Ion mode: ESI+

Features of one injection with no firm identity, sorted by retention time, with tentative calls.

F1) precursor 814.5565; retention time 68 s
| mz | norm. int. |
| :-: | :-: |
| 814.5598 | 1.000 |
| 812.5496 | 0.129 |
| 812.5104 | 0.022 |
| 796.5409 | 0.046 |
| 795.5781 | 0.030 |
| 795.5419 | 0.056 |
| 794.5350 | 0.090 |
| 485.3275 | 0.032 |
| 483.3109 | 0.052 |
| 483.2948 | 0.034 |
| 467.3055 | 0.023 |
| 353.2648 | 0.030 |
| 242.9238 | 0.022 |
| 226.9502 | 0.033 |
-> Losses from the precursor: H2O to 796.5409. Formula: undetermined. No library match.

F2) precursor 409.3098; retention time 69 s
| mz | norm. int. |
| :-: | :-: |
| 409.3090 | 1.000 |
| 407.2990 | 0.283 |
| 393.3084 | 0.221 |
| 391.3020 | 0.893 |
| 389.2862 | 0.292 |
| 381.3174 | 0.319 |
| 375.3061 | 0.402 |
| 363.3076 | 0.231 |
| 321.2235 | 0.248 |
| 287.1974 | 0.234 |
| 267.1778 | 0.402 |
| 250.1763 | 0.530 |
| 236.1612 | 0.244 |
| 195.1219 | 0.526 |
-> Formula: undetermined. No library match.

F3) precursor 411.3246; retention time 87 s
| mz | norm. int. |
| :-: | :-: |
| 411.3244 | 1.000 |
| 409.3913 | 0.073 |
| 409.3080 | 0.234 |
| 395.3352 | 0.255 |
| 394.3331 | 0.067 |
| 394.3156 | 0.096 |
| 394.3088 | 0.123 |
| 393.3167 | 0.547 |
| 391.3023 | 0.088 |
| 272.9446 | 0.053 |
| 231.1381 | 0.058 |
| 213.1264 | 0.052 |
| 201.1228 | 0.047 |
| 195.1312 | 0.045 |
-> Candidate ion formulas, none certain: C28H43O2+, score 0.66. Assuming C28H43O2+: fragments: 393.3167 C28H41O+, 231.1381 C15H19O2+, 213.1264 C15H17O+. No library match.

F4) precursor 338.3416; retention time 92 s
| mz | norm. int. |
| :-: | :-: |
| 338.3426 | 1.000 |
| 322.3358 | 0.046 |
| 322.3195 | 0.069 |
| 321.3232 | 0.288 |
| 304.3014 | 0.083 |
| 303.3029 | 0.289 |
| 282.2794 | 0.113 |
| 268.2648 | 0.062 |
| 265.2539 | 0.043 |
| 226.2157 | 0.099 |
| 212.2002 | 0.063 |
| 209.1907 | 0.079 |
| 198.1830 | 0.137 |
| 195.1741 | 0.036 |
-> Tentative composition C22H44NO+. A better scan would help confirm this.
Peak assignments: 195.1741 = C13H23O+; 209.1907 = C14H25O+; 212.2002 = C13H26NO+; 226.2157 = C14H28NO+; 265.2539 = C18H33O+ loss of C4H11N; 268.2648 = C17H34NO+ loss of C5H10; 282.2794 = C18H36NO+ loss of C4H8; 303.3029 = C22H39+ loss of H2O + NH3; 304.3014 = C21H38N+ loss of CH6O; 338.3426 = C22H44NO+ precursor

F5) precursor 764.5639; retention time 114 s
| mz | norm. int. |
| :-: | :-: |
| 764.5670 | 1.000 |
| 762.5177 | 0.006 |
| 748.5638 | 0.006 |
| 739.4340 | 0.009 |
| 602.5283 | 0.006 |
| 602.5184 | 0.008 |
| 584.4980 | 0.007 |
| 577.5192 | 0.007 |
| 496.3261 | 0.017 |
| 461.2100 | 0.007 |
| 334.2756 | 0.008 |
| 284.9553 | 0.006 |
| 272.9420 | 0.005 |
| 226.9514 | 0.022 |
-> Tentative composition C42H79NNaO9+. This ion alone may not settle the call.

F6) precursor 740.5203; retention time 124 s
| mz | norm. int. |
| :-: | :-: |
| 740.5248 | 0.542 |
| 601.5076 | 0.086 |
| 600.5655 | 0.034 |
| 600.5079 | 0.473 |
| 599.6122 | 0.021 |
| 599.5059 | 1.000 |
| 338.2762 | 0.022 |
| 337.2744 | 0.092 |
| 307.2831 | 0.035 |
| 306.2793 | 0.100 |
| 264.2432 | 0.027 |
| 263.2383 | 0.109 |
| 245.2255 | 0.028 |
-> Tentatively the lipid PE 36:4 (C41H74NO8P, [M+H]+).
Peak assignments: 263.2383 = C18H31O+; 306.2793 = C20H36NO+; 337.2744 = C21H37O3+; 599.5059 = C39H67O4+; 740.5248 = C41H75NO8P+ precursor

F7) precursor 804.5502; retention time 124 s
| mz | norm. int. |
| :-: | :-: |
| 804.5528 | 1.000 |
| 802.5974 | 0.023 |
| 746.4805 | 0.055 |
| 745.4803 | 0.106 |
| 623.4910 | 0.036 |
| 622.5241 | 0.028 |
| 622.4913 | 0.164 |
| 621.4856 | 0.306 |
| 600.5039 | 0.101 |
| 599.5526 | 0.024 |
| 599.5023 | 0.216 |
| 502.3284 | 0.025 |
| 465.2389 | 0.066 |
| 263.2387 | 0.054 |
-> Tentatively the lipid PC 36:4 (C44H80NO8P, [M+Na]+).
Peak assignments: 263.2387 = C18H31O+; 745.4803 = C41H71NaO8P+ loss of C3H9N; 746.4805 = C40H70NNaO8P+ loss of C4H10; 804.5528 = C44H80NNaO8P+ precursor

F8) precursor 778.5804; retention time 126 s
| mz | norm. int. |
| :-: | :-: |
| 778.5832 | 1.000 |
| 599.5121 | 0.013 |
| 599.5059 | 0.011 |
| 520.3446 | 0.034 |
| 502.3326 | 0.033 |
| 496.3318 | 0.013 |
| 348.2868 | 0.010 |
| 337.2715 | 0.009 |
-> Probably HexCer 37:2;O3, C43H81NO9, as [M+Na]+. This ion alone may not settle the call.
Peak assignments: 496.3318 = C27H46NO7+; 599.5059 = C37H68NaO4+; 778.5832 = C43H81NNaO9+ precursor

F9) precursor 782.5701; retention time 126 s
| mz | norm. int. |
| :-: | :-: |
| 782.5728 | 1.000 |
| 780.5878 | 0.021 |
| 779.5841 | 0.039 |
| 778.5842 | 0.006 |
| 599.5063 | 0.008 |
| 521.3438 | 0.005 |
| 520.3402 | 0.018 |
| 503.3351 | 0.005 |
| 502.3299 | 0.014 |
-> Tentative composition C44H81NO8P+. This ion alone may not settle the call.

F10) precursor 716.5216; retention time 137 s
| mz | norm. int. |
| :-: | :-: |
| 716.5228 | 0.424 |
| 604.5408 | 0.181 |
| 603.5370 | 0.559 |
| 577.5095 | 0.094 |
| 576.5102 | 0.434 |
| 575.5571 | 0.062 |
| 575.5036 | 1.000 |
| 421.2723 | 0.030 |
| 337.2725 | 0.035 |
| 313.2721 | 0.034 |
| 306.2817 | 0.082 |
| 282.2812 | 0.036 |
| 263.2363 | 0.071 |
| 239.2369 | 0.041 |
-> Likely formula C39H74NO8P ([M+H]+, ion C39H75NO8P+). Class: Glycerophospholipids.
Peak assignments: 239.2369 = C16H31O+; 263.2363 = C18H31O+; 306.2817 = C20H36NO+; 575.5036 = C37H67O4+; 576.5102 = C33H71NO4P+; 716.5228 = C39H75NO8P+ precursor

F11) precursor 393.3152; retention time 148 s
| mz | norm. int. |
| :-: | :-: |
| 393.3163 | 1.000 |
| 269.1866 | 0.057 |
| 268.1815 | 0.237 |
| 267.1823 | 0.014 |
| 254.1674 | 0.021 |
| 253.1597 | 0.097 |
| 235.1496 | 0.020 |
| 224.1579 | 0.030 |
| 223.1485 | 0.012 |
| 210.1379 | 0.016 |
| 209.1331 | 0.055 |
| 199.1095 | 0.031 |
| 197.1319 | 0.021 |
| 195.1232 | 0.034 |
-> Tentative composition C28H41O+.
Peak assignments: 197.1319 = C15H17+; 209.1331 = C16H17+; 223.1485 = C17H19+; 235.1496 = C18H19+; 253.1597 = C18H21O+; 393.3163 = C28H41O+ precursor

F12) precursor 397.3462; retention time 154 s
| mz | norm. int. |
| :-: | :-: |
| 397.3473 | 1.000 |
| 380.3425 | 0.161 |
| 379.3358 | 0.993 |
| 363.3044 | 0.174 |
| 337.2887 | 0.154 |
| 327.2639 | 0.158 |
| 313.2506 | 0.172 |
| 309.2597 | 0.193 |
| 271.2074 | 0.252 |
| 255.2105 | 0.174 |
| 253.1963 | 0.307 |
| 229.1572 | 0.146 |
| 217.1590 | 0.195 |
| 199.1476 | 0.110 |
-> Losses from the precursor: H2O to 379.3358. Candidate ion formulas, none certain: C23H45N2O3+, score 0.53; C28H45O+, score 0.45. If right, neutral C23H44N2O3, [M+H]+. Assuming C23H45N2O3+: fragments: 379.3358 C23H43N2O2+, 363.3044 C22H39N2O2+, 337.2887 C20H37N2O2+, 327.2639 C18H35N2O3+, 313.2506 C17H33N2O3+, 229.1572 C11H21N2O3+, 217.1590 C15H21O+, 199.1476 C15H19+. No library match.

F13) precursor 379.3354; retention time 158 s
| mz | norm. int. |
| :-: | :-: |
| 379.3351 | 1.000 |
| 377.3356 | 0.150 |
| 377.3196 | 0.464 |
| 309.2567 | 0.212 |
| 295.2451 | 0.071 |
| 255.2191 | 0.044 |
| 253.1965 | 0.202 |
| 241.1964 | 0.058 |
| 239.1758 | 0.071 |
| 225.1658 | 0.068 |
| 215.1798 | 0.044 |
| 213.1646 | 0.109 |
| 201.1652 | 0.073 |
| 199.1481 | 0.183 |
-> Tentative composition C28H43+.
Peak assignments: 199.1481 = C15H19+; 201.1652 = C15H21+; 213.1646 = C16H21+; 215.1798 = C16H23+; 225.1658 = C17H21+; 241.1964 = C18H25+; 253.1965 = C19H25+; 295.2451 = C22H31+ loss of C6H12; 309.2567 = C23H33+ loss of C5H10; 379.3351 = C28H43+ precursor

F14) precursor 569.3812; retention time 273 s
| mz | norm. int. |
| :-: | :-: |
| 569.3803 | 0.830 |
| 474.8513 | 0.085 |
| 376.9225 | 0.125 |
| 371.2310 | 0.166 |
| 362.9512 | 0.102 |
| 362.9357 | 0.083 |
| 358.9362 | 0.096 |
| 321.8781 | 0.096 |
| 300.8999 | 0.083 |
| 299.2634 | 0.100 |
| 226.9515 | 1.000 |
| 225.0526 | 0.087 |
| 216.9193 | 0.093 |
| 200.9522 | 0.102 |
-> Tentative composition C33H54NaO6+. This ion alone may not settle the call. Much of the strong signal is not assigned to this ion.

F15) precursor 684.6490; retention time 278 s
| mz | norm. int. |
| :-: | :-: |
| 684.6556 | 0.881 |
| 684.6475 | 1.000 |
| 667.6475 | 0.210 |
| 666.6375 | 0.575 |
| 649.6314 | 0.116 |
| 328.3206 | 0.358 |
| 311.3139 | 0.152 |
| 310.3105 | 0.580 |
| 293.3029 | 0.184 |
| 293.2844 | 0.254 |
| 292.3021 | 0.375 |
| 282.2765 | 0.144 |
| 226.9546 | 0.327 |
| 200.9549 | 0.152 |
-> Losses from the precursor: H2O to 666.6375. Candidate ion formulas, none certain: C42H86NO5+, score 0.62. If right, neutral C42H85NO5, [M+H]+. Assuming C42H86NO5+: peaks explained: 666.6375 C42H84NO4+, 328.3206 C20H42NO2+, 310.3105 C20H40NO+, 293.2844 C20H37O+, 292.3021 C20H38N+, 282.2765 C18H36NO+. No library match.

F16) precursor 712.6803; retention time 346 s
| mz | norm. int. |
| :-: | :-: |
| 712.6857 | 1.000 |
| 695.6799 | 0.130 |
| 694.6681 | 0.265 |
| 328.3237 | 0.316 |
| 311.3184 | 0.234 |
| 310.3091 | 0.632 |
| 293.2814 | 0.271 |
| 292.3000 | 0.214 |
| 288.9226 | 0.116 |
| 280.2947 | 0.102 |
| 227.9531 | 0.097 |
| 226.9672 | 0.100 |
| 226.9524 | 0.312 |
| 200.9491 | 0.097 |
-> Tentative composition C44H90NO5+. Class: Sphingolipids.
Peak assignments: 292.3000 = C20H38N+; 293.2814 = C20H37O+; 310.3091 = C20H40NO+; 328.3237 = C20H42NO2+; 694.6681 = C44H88NO4+ loss of H2O; 712.6857 = C44H90NO5+ precursor

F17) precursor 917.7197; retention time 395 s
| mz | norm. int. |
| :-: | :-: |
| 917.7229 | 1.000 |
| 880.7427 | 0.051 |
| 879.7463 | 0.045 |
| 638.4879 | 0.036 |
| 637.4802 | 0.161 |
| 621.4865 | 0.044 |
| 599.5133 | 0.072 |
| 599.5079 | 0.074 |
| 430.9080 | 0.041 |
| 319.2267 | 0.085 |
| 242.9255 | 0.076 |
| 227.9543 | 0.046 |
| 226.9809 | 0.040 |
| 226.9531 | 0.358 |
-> Tentative composition C57H98NaO7+. This ion alone may not settle the call.

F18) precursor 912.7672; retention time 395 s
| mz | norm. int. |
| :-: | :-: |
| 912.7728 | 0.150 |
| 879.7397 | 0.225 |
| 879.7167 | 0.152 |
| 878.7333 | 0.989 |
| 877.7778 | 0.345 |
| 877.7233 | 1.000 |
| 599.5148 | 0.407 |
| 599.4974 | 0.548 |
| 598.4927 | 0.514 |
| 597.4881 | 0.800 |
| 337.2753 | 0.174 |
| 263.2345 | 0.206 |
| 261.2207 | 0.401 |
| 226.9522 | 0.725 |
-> Tentative composition C57H102NO7+.
Peak assignments: 261.2207 = C18H29O+; 263.2345 = C18H31O+; 337.2753 = C21H37O3+; 597.4881 = C39H65O4+; 599.4974 = C39H67O4+; 877.7233 = C57H97O6+ loss of H2O + NH3; 912.7728 = C57H102NO7+ precursor

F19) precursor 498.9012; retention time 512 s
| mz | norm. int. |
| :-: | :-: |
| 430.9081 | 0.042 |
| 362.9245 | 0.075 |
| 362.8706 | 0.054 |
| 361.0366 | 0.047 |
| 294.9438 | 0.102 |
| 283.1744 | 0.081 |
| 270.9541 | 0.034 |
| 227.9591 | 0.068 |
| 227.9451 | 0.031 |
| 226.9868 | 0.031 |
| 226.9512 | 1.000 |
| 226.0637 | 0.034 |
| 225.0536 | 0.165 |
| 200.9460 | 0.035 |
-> Likely inorganic or metal-containing ion.

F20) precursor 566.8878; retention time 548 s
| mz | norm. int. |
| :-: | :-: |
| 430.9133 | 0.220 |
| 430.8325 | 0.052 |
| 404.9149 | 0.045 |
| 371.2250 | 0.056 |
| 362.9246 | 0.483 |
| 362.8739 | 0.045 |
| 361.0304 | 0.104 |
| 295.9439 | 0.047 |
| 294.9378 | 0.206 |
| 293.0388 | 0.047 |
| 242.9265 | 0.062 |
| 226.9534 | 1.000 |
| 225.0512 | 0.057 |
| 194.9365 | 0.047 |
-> Likely inorganic or metal-containing ion.

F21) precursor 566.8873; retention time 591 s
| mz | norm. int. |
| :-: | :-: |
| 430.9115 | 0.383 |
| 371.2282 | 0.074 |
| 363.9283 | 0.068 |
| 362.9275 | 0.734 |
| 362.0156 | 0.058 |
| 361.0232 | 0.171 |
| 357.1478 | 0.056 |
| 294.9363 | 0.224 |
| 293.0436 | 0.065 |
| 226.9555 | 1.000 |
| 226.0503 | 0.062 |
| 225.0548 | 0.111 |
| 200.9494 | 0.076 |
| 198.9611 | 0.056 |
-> Likely inorganic or metal-containing ion.

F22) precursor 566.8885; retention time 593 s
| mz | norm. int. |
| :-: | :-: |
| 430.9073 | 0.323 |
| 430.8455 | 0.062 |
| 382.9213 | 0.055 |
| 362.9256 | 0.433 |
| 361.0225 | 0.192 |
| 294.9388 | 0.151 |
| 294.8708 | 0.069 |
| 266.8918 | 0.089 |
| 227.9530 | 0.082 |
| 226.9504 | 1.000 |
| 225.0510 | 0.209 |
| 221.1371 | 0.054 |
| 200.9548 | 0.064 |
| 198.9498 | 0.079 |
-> Likely inorganic or metal-containing ion.

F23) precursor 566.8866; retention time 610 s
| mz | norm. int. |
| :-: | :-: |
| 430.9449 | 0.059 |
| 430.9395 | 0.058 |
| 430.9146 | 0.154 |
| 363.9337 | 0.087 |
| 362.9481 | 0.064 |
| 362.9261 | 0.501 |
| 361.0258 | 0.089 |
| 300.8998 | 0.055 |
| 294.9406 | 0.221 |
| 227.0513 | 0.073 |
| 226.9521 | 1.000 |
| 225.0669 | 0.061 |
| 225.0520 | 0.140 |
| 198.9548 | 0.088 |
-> Likely inorganic or metal-containing ion.

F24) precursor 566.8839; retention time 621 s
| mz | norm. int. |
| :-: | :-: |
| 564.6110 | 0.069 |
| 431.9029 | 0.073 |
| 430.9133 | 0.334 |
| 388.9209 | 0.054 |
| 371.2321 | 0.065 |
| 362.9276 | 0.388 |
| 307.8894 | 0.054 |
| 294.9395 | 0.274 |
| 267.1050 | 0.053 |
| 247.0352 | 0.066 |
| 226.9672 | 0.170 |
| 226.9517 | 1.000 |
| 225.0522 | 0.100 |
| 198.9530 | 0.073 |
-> Likely inorganic or metal-containing ion. A better scan would help confirm this.

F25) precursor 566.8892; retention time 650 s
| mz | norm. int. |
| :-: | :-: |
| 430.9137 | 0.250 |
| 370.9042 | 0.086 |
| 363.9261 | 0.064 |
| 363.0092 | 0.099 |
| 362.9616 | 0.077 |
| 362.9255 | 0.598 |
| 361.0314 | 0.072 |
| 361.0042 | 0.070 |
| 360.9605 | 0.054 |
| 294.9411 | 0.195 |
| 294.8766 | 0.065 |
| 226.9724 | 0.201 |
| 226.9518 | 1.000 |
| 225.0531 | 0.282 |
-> Likely inorganic or metal-containing ion.

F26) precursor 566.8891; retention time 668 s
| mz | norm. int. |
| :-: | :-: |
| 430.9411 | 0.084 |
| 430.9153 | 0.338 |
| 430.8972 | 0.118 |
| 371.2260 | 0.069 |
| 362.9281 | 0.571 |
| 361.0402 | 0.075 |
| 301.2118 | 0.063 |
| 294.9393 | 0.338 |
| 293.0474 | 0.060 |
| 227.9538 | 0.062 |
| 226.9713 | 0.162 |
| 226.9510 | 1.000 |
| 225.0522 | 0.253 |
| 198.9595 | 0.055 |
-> Likely inorganic or metal-containing ion.

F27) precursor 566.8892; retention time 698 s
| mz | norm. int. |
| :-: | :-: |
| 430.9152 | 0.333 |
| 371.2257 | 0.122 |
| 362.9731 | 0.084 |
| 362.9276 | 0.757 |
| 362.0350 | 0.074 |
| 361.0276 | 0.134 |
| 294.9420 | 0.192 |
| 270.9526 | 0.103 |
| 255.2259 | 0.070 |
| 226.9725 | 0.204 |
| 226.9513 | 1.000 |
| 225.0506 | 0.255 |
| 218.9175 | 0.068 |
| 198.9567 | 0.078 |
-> Likely inorganic or metal-containing ion.

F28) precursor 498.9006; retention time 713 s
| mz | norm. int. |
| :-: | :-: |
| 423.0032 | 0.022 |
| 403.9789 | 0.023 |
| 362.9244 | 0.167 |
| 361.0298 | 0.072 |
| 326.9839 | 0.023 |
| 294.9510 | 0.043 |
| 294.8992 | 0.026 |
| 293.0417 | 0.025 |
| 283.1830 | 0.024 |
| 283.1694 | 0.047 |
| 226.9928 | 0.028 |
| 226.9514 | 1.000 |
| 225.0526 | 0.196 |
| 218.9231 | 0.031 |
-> Likely inorganic or metal-containing ion.

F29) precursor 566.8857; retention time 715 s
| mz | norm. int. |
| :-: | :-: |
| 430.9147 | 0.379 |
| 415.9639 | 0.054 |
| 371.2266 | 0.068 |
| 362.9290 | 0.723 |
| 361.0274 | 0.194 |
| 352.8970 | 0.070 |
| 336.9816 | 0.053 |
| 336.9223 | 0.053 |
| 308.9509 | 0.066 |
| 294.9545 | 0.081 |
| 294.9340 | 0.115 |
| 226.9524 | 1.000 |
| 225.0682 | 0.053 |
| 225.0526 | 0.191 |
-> Likely inorganic or metal-containing ion.
